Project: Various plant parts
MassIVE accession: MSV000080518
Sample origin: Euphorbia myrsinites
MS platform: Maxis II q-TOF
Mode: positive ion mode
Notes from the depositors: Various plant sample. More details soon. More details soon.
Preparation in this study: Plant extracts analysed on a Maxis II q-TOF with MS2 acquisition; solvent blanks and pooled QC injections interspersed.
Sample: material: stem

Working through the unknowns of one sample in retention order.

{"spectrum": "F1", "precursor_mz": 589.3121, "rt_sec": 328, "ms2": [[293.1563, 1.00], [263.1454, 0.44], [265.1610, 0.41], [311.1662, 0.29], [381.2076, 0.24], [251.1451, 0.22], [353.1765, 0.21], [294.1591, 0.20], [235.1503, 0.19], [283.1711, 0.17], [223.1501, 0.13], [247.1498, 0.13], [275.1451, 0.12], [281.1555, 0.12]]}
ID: Tentative formulas, best first: C36H45O7+ (score 0.09, explains 100%). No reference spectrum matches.

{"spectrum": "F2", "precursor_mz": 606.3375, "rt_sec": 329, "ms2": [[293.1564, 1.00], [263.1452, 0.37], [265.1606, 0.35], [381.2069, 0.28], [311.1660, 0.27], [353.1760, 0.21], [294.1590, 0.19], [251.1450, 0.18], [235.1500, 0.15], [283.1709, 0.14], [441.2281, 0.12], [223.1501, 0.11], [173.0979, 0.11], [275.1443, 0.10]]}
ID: Tentative formulas, best first: C29H53NO10P+ (score 0.11, explains 100%). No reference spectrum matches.

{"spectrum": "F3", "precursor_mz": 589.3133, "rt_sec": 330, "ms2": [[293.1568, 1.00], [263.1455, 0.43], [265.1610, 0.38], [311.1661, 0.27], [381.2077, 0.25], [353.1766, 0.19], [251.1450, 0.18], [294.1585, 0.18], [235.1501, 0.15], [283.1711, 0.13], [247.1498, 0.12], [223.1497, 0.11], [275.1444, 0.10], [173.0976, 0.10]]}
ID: Tentative formulas, best first: C36H45O7+ (score 0.16, explains 100%). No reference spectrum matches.

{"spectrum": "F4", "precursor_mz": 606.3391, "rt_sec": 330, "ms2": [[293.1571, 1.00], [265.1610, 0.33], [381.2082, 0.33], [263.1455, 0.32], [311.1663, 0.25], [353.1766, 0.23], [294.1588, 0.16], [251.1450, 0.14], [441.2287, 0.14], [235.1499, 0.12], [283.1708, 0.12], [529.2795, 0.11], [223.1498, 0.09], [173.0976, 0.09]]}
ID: Tentative formulas, best first: C29H53NO10P+ (score 0.16, explains 100%). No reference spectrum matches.

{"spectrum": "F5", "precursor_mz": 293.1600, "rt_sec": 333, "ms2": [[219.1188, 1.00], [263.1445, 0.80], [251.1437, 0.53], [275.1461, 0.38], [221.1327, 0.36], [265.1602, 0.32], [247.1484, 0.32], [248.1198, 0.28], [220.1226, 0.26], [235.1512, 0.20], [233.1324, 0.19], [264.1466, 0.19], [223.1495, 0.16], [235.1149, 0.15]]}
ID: Tentative formulas, best first: C17H25O2S+ (score 0.45, explains 83%). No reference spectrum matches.

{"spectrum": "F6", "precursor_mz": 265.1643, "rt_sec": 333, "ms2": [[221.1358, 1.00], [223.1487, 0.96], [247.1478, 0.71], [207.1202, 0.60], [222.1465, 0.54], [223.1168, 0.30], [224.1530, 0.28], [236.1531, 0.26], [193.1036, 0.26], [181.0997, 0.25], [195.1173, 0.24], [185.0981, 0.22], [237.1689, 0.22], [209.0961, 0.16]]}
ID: Mass differences fit CO to 237.1689, C3H6 to 223.1168. No confident formula. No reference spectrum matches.

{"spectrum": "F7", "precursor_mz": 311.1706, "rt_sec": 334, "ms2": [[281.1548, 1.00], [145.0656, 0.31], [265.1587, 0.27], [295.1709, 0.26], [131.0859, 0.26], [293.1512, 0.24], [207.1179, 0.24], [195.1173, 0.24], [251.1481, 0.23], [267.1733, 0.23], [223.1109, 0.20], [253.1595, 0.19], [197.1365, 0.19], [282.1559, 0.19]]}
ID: Mass differences fit C2H4O2 to 251.1481. No confident formula. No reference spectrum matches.

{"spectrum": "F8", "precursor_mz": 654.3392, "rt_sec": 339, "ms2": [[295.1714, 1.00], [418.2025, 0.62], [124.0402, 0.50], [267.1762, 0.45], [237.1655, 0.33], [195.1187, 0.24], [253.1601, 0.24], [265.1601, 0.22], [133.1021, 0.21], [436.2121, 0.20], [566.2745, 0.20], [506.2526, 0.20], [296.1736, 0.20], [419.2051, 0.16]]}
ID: Tentative formulas, best first: C33H53NO10P+ (score 0.19, explains 100%). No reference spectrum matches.

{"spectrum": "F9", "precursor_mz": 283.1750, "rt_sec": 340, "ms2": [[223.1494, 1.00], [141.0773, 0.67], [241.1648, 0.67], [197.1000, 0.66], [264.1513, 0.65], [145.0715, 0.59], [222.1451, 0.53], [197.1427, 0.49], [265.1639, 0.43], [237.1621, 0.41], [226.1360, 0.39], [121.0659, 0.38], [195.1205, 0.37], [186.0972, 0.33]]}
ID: Mass differences fit H2O to 265.1639, C2H2O to 241.1648. No confident formula. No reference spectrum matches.

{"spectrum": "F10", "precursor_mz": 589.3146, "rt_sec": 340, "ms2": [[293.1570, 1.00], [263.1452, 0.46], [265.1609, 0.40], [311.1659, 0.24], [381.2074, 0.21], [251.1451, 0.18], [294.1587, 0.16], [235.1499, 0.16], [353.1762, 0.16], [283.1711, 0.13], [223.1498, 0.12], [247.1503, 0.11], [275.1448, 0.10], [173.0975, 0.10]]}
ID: Tentative formulas, best first: C36H45O7+ (score 0.17, explains 100%). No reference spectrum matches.

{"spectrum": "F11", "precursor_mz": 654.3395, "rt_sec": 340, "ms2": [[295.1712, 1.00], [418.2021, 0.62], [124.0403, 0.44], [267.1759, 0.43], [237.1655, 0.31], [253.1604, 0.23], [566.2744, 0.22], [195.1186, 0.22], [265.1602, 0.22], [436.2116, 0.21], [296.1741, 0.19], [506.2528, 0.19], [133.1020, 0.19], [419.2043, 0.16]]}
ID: Tentative formulas, best first: C33H53NO10P+ (score 0.19, explains 100%). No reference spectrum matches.

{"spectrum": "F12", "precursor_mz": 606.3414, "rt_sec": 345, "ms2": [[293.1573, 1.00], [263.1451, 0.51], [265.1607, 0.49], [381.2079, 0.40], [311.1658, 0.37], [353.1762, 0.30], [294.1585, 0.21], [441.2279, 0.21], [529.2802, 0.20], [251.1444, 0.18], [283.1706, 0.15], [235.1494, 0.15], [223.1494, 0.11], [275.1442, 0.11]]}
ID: Tentative formulas, best first: C29H53NO10P+ (score 0.18, explains 100%); C36H48NO7+ (score 0.12, explains 100%). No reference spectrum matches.

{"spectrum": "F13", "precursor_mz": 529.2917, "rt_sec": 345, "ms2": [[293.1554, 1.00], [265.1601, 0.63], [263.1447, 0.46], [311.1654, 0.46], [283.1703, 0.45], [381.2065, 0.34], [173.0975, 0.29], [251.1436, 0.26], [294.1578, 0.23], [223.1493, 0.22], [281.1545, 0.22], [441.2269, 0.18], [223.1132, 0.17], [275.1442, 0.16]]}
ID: Tentative formulas, best first: C34H41O5+ (score 0.09, explains 96%). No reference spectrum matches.

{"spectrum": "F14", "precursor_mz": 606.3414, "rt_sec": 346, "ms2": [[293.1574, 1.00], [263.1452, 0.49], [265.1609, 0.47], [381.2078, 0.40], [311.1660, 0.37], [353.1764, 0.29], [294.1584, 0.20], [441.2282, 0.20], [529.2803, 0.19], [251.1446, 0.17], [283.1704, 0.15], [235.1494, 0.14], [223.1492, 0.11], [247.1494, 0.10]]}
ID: Tentative formulas, best first: C29H53NO10P+ (score 0.16, explains 100%); C36H48NO7+ (score 0.12, explains 100%). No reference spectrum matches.

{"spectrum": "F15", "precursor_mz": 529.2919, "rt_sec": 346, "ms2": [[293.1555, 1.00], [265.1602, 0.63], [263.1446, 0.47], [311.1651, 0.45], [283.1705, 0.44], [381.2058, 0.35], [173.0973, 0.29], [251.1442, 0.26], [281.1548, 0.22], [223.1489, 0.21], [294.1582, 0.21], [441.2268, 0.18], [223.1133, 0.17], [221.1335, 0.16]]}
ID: Tentative formulas, best first: C34H41O5+ (score 0.09, explains 96%). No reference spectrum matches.

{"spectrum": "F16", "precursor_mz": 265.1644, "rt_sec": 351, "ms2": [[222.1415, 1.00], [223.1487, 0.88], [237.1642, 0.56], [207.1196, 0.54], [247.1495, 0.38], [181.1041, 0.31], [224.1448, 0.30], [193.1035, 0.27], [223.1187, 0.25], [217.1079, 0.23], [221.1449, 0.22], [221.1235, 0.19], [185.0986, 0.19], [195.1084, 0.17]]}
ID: Mass differences fit C3H6 to 223.1187. No confident formula. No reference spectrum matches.

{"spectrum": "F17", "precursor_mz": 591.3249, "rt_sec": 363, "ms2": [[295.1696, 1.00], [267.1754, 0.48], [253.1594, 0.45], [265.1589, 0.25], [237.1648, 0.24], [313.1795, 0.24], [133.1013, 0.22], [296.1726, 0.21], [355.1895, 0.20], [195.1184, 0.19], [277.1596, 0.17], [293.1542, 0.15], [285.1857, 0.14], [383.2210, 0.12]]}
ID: Tentative composition C31H47N2O9+. Another ion of the same compound would help confirm this. (p = 0.61).
Peak assignments: 313.1795 C20H25O3+ | 295.1696 C20H23O2+ | 293.1542 C20H21O2+ | 285.1857 C19H25O2+ | 277.1596 C20H21O+ | 267.1754 C19H23O+ | 265.1589 C19H21O+ | 253.1594 C18H21O+ | 237.1648 C18H21+ | 195.1184 C15H15+ | 133.1013 C10H13+

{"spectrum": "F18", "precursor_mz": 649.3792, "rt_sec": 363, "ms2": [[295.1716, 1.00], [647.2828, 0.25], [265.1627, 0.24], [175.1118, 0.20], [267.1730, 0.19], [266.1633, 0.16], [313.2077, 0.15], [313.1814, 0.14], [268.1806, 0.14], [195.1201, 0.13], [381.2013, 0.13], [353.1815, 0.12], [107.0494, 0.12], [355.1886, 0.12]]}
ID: Tentative formulas, best first: C36H59O6P2+ (score 0.17, explains 94%). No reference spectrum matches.

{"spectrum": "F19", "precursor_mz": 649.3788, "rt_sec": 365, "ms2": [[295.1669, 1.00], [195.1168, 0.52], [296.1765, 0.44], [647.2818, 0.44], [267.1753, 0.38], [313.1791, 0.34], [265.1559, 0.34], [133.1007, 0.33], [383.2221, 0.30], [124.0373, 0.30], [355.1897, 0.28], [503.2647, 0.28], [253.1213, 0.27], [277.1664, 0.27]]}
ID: Tentative formulas, best first: C36H59O6P2+ (score 0.20, explains 94%). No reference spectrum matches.

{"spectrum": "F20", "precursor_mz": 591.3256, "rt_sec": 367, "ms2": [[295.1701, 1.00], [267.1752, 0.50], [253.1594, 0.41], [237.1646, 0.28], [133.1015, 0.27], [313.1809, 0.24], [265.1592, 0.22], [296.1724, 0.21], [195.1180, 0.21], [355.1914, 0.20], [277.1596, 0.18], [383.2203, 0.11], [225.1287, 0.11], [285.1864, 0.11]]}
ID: Tentative composition C31H47N2O9+. Another ion of the same compound would help confirm this. (p = 0.82).
Peak assignments: 313.1809 C20H25O3+ | 295.1701 C20H23O2+ | 285.1864 C19H25O2+ | 277.1596 C20H21O+ | 267.1752 C19H23O+ | 265.1592 C19H21O+ | 253.1594 C18H21O+ | 237.1646 C18H21+ | 225.1287 C16H17O+ | 195.1180 C15H15+ | 133.1015 C10H13+

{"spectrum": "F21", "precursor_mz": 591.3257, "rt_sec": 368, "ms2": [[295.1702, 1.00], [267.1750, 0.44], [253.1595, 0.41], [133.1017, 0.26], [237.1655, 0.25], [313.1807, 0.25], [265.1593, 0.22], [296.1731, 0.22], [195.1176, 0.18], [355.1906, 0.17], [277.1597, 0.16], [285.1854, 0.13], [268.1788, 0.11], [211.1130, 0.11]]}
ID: Tentative composition C31H47N2O9+. Another ion of the same compound would help confirm this. (p = 0.62).
Peak assignments: 355.1906 C22H27O4+ | 313.1807 C20H25O3+ | 295.1702 C20H23O2+ | 285.1854 C19H25O2+ | 277.1597 C20H21O+ | 267.1750 C19H23O+ | 265.1593 C19H21O+ | 253.1595 C18H21O+ | 237.1655 C18H21+ | 211.1130 C15H15O+ | 195.1176 C15H15+ | 133.1017 C10H13+

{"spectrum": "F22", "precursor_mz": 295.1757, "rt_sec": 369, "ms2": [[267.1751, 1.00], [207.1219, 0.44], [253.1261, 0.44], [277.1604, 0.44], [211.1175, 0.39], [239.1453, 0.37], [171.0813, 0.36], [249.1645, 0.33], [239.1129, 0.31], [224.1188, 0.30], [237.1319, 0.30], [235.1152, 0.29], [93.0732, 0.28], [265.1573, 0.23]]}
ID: Mass differences fit C3H6 to 253.1261, C4H8 to 239.1129. No confident formula. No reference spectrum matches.

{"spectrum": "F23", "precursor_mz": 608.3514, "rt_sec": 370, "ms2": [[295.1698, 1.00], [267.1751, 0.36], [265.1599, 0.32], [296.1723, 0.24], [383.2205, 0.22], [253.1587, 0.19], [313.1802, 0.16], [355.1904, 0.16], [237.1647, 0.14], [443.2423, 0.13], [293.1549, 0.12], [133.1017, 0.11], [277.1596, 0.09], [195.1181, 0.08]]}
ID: Tentative formulas, best first: C29H55NO10P+ (score 0.08, explains 100%). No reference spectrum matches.

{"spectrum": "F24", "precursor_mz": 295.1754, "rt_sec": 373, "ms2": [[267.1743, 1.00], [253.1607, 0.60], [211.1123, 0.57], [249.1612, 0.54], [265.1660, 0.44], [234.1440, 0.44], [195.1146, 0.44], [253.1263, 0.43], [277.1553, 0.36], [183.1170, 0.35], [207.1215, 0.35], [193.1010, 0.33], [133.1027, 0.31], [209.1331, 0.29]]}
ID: Mass differences fit CH2O to 265.1660, C3H6 to 253.1263. Tentative formulas, best first: C17H27O2S+ (score 0.15, explains 75%). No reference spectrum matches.

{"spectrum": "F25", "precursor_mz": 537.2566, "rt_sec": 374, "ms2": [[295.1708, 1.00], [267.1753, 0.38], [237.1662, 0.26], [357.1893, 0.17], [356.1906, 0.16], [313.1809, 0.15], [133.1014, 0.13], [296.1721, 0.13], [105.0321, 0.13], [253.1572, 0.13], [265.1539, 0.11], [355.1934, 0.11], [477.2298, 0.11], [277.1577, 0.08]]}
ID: Mass differences fit C6H12O6 to 357.1893. Small ions: 133.1014 C10H13+. No confident formula. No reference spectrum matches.

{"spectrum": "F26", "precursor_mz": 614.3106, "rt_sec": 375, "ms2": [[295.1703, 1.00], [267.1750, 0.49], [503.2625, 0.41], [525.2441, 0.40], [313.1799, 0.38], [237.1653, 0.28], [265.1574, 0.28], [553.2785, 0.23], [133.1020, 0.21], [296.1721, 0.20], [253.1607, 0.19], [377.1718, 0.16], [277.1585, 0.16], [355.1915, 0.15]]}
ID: Tentative formulas, best first: C30H49NO10P+ (score 0.14, explains 100%); C37H44NO7+ (score 0.12, explains 100%). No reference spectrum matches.

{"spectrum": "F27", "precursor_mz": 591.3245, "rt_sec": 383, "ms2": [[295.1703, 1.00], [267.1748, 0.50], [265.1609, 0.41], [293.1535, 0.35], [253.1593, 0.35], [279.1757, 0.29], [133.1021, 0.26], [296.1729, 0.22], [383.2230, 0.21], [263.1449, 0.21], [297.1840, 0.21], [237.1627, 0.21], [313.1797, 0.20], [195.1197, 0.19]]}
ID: Tentative composition C31H47N2O9+. Another ion of the same compound would help confirm this. (p = 0.66).
Peak assignments: 313.1797 C20H25O3+ | 297.1840 C20H25O2+ | 295.1703 C20H23O2+ | 293.1535 C20H21O2+ | 279.1757 C20H23O+ | 267.1748 C19H23O+ | 263.1449 C19H19O+ | 253.1593 C18H21O+ | 237.1627 C18H21+ | 133.1021 C10H13+

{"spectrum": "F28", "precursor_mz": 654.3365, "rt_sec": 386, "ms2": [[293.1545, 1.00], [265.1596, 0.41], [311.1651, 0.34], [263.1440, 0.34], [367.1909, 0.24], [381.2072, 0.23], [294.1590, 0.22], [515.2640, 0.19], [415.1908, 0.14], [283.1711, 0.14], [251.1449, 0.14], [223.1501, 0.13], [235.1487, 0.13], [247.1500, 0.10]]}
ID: Tentative formulas, best first: C33H53NO10P+ (score 0.15, explains 100%). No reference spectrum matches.

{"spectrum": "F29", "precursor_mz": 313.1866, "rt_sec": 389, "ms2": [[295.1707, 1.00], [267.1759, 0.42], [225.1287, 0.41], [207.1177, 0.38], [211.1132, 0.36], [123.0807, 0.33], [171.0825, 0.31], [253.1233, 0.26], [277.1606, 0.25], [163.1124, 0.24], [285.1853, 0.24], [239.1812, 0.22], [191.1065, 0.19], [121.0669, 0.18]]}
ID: Tentative formulas, best first: C17H29O3S+ (score 0.19, explains 96%). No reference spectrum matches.
